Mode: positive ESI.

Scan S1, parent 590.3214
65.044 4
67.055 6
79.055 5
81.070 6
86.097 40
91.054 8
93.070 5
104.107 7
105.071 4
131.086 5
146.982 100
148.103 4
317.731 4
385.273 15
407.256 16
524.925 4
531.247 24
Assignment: A weak lead: LPC 22:6, C30H50NO7P, [M+Na]+. Retention time: 6.0 min.
Peak assignments: 531.247: C27H41NaO7P+; 146.982: C2H5NaO4P+; 131.086: C10H11+; 105.071: C8H9+; 104.107: C5H14NO+; 93.070: C7H9+; 91.054: C7H7+; 86.097: C5H12N+; 81.070: C6H9+; 79.055: C6H7+; 67.055: C5H7+

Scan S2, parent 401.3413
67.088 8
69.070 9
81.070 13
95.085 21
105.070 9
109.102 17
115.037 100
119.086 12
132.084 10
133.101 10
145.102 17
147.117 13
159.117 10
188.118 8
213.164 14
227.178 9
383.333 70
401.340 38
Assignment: Ion formula probably C27H45O2+. Retention time: 6.0 min.
Chance of each structure for C27H44O2 [M+H]+: 0.14 27alpha-Hydroxy-8-dehydrocholesterol, CC(CO)CCCC(C)C1CCC2C3=C(CCC21C)C1(C)CCC(O)CC1=CC3; 0.07 cholesta-5,7-dien-3beta,25-diol, CC(CCCC(C)(C)O)C1CCC2C3=CC=C4CC(O)CCC4(C)C3CCC21C; 0.05 cholesta-5,7-dien-3beta,24S-diol, CC(C)C(O)CCC(C)C1CCC2C3=CC=C4CC(O)CCC4(C)C3CCC21C; 0.74 none of these
Peak assignments: 401.340: C27H45O2+ (precursor); 383.333: C27H43O+; 213.164: C16H21+; 159.117: C12H15+; 147.117: C11H15+; 145.102: C11H13+; 133.101: C10H13+; 119.086: C9H11+; 109.102: C8H13+; 105.070: C8H9+; 95.085: C7H11+; 81.070: C6H9+; 69.070: C5H9+

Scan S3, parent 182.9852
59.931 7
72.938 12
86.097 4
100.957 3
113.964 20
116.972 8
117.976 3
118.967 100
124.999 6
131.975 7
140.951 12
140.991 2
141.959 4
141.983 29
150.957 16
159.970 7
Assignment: Reads as inorganic or metal-containing ion. Retention time: 6.0 min.

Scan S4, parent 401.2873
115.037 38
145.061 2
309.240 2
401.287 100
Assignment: Ion formula probably C20H42NaO6+. Retention time: 6.0 min.
Peak assignments: 401.287: C20H42NaO6+ (precursor); 309.240: C17H34NaO3+; 115.037: C3H8NaO3+

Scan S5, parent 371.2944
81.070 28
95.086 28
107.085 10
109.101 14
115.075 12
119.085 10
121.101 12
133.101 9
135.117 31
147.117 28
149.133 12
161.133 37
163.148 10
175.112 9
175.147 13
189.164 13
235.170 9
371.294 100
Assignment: [M+H-2H2O]+ of C25H42O4; probably Methyl Deoxycholate, COC(=O)CCC(C)C1CCC2C3CCC4CC(O)CCC4(C)C3CC(O)C12C or a near isomer. Likely class: Steroids and steroid derivatives. Retention time: 6.1 min.
Chance of each structure: 0.27 Methyl Deoxycholate, COC(=O)CCC(C)C1CCC2C3CCC4CC(O)CCC4(C)C3CC(O)C12C as [M+H-2H2O]+; 0.06 COC(=O)CCC(C)C1CCC2C3C(O)CC4CC(O)CCC4(C)C3CCC12C as [M+H-2H2O]+; 0.05 COC(=O)CCC(C)C1CCC2C3CCC4C=CCCC4(C)C3CC(O)C12C as [M+H-H2O]+; 0.05 COC(=O)CCC(C)C1CCC2C3CCC4CC(O)CCC4(C)C3C(O)CC12C as [M+H-2H2O]+; 0.03 CC(CCC(=O)O)C1(C)CCC2C3C(O)CC4CC(O)CCC4(C)C3CCC21C as [M+H-2H2O]+; 0.54 none of these
Peak assignments: 371.294: C25H39O2+ (precursor); 235.170: C15H23O2+; 189.164: C14H21+; 175.147: C13H19+; 175.112: C12H15O+; 163.148: C12H19+; 161.133: C12H17+; 149.133: C11H17+; 147.117: C11H15+; 135.117: C10H15+; 133.101: C10H13+; 121.101: C9H13+; 119.085: C9H11+; 115.075: C6H11O2+; 109.101: C8H13+; 107.085: C8H11+; 95.086: C7H11+; 81.070: C6H9+

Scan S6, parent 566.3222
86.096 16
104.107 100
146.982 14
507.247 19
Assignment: A weak lead: LPC 20:4, C28H50NO7P, [M+Na]+. Retention time: 6.1 min.
Peak assignments: 507.247: C25H41NaO7P+; 146.982: C2H5NaO4P+; 104.107: C5H14NO+; 86.096: C5H12N+

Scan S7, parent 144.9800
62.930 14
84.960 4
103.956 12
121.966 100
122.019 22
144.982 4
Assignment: Reads as inorganic or metal-containing ion. Retention time: 6.2 min.

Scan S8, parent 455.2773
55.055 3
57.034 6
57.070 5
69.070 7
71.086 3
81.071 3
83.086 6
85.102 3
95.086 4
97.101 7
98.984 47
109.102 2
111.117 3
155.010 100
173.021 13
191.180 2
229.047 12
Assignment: A weak lead: LPG O-15:1, C21H43O8P, [M+H]+. Retention time: 6.2 min.
Peak assignments: 229.047: C6H14O7P+; 173.021: C3H10O6P+; 155.010: C3H8O5P+; 98.984: H4O4P+; 97.101: C7H13+; 83.086: C6H11+; 69.070: C5H9+; 57.070: C4H9+; 57.034: C3H5O+

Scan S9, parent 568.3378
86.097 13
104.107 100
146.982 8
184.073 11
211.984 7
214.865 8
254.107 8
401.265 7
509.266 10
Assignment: Ion formula probably C28H52NNaO7P+. Likely class: Glycerophospholipids. Retention time: 6.3 min.
Peak assignments: 509.266: C25H43NaO7P+; 146.982: C2H5NaO4P+; 104.107: C5H14NO+; 86.097: C5H12N+

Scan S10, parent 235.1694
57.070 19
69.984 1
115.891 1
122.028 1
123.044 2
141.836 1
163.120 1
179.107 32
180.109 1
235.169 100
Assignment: [M+H]+ of C15H22O2, probably 3,5-Ditert-butyl-4-hydroxybenzaldehyde, CC(C)(C)c1cc(C=O)cc(C(C)(C)C)c1O. Retention time: 6.3 min.
Chance of each structure for C15H22O2 [M+H]+: 0.88 3,5-Ditert-butyl-4-hydroxybenzaldehyde, CC(C)(C)c1cc(C=O)cc(C(C)(C)C)c1O; 0.06 3,5-Di-tert-butylsalicylaldehyde, CC(C)(C)c1cc(C=O)c(O)c(C(C)(C)C)c1; 0.06 none of these
Peak assignments: 235.169: C15H23O2+ (precursor); 179.107: C11H15O2+ from *c1cc(C=O)cc(C(C)(C)C)c1O; 123.044: C7H7O2+; 57.070: C4H9+ from *C(C)(C)C

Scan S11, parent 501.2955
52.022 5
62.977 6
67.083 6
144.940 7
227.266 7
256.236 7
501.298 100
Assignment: Ion formula C24H47NaO7P+; adduct and structure open. This ion alone may not settle the call. Retention time: 6.3 min.

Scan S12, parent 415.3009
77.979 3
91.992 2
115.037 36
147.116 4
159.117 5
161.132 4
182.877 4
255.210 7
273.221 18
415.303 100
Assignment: Ion formula probably C21H44NaO6+. This scan alone may not settle the call. Retention time: 6.4 min.
Peak assignments: 415.303: C21H44NaO6+ (precursor); 273.221: C19H29O+; 161.132: C12H17+; 159.117: C12H15+; 147.116: C11H15+; 115.037: C3H8NaO3+

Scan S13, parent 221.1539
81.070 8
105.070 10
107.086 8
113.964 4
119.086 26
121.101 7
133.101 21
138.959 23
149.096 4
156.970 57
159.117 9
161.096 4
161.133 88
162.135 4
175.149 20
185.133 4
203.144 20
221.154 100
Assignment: Ion C14H21O2+, likely [M+H]+ of C14H20O2; structure open. Retention time: 6.4 min.
Peak assignments: 221.154: C14H21O2+ (precursor); 203.144: C14H19O+; 185.133: C14H17+; 175.149: C13H19+; 161.133: C12H17+; 161.096: C11H13O+; 159.117: C12H15+; 149.096: C10H13O+; 133.101: C10H13+; 121.101: C9H13+; 119.086: C9H11+; 107.086: C8H11+; 105.070: C8H9+; 81.070: C6H9+

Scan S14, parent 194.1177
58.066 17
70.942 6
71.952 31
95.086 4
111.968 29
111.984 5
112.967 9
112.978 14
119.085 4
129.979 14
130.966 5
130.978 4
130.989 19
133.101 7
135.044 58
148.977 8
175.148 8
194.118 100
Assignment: Ion C11H16NO2+, likely [M]+ of C11H16NO2; structure open. Retention time: 6.4 min.

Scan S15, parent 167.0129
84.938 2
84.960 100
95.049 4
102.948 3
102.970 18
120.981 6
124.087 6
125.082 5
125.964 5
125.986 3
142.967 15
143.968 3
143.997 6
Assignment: Reads as inorganic or metal-containing ion. Retention time: 6.4 min.

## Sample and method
Organism or sample type: Rattus
Mass spectrometer: Q Exactive
Preparation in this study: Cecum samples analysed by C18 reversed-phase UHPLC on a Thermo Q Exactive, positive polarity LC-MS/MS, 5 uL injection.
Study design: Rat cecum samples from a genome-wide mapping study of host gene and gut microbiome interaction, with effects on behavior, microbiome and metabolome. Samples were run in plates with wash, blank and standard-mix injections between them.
Material: cecum
Method: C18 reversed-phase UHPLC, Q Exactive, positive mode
Data set: SEED - Rat Cecum
MassIVE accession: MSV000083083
